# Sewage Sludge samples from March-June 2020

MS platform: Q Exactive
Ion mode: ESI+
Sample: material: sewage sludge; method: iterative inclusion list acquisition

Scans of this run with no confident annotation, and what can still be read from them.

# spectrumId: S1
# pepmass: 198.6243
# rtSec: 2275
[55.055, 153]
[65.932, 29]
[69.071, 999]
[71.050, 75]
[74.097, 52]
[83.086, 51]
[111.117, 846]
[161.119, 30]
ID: No confident match or formula.

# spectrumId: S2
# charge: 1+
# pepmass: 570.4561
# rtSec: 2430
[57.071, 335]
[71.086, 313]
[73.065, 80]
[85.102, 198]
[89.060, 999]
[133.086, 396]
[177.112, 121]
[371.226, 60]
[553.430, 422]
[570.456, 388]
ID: [M+NH4]+ of C29H60O9; a weak lead is CCCCCCCCCCCCCOCCOCCOCCOCCOCCOCCOCCOCCO or something close to it. Class: Organooxygen compounds. Estimated probability 0.52.
Ranked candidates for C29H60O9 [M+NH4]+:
CCCCCCCCCCCCCOCCOCCOCCOCCOCCOCCOCCOCCO (52%)
CC(C)CCCCCCCCCCOCCOCCOCCOCCOCCOCCOCCOCCO (5%)
CCCCCCCCCCCC(C)OCCOCCOCCOCCOCCOCCOCCOCCO (4%)
not listed (39%)
Fragment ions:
57.071 C4H9+
71.086 C5H11+
73.065 C4H9O+
85.102 C6H13+
89.060 C4H9O2+
133.086 C6H13O3+
177.112 C8H17O4+
570.456 precursor

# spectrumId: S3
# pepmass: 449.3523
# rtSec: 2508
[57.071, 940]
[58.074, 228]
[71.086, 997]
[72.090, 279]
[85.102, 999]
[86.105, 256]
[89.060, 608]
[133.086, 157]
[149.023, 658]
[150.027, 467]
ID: Small ions: 149.023 C8H5O3+, 133.086 C6H13O3+, 89.060 C4H9O2+, 85.102 C6H13+. Often a marker: 149.023 (phthalate), 133.086 (polyethylene glycol unit), 89.060 (polyethylene glycol unit); isomers are possible.

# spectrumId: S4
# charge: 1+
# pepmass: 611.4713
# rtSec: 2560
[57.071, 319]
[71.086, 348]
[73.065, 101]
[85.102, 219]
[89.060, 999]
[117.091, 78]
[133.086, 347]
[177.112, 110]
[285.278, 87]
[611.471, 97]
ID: [M+H]+ of C32H66O10; a weak lead is CCCCCCCCCCCCCCOCCOCCOCCOCCOCCOCCOCCOCCOCCO or something close to it. Estimated probability 0.55.
Ranked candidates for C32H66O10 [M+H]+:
CCCCCCCCCCCCCCOCCOCCOCCOCCOCCOCCOCCOCCOCCO (55%)
not listed (45%)
Fragment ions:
57.071 C4H9+
71.086 C5H11+
73.065 C4H9O+
85.102 C6H13+
89.060 C4H9O2+
117.091 C6H13O2+
133.086 C6H13O3+
177.112 C8H17O4+
611.471 precursor

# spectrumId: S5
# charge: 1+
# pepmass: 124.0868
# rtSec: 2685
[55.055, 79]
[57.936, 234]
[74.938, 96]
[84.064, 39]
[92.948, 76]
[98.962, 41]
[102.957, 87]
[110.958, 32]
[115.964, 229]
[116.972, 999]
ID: Likely inorganic or metal-containing ion. Estimated probability 0.80.

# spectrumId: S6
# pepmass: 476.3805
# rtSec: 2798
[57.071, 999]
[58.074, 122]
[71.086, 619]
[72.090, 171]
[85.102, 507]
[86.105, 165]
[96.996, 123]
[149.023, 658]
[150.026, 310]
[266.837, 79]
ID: [M+H]+ of C30H50O4; a weak lead is CC(C)CCCCCCCCCCOC(=O)c1ccccc1C(=O)OCCCCCCC(C)C or something close to it. Class: Benzene and substituted derivatives. What was isolated is the M+1 isotope of that ion. Estimated probability 0.51.

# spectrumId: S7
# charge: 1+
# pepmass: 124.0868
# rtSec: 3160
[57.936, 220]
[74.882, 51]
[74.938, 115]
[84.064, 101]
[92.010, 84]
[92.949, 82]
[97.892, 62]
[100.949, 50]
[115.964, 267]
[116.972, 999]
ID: Likely inorganic or metal-containing ion. Estimated probability 0.80.

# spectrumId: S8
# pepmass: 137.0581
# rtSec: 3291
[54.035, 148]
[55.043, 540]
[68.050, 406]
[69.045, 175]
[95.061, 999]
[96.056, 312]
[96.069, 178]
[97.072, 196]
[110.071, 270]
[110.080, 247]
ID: Small ions: 96.056 C4H6N3+, 95.061 C5H7N2+.

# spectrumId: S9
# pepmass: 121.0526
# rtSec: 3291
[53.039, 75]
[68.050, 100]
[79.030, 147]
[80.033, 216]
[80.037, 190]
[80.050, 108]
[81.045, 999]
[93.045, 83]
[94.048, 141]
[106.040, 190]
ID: Small ions: 106.040 C5H4N3+, 93.045 C5H5N2+, 80.050 C5H6N+, 79.030 C4H3N2+.
